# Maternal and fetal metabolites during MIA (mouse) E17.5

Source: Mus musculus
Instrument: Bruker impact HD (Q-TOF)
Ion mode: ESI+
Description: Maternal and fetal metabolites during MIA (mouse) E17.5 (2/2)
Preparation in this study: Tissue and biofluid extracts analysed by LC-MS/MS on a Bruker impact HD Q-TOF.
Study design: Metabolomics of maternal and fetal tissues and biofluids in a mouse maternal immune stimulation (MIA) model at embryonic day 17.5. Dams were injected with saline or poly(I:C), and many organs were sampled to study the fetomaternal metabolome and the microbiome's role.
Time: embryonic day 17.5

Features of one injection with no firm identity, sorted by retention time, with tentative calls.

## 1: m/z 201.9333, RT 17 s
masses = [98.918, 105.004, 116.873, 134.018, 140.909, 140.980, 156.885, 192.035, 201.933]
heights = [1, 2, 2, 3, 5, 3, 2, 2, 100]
Likely inorganic or metal-containing ion.

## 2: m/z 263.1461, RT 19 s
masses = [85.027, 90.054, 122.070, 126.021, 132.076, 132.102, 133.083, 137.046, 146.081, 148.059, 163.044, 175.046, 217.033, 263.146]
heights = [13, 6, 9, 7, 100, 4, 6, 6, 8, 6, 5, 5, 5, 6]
annotation = ["C4H5O2+", "", "", "", "C4H10N3O2+", "", "", "C5H5N4O+", "", "C5H10NO4+", "", "C4H7N4O4+ loss of C4H12N2", "", "C8H19N6O4+ precursor"]
Likely Creatine, CN(CC(=O)O)C(=N)N (C4H9N3O2, [2M+H]+). Class: Carboxylic acids and derivatives. This ion alone may not settle the call.

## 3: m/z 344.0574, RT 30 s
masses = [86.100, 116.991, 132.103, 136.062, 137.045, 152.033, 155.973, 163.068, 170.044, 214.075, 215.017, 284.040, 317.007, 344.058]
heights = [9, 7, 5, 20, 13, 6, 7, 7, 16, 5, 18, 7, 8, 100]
Best ion formula, uncertain: C11H15NNaO10+. A better scan would help confirm this.
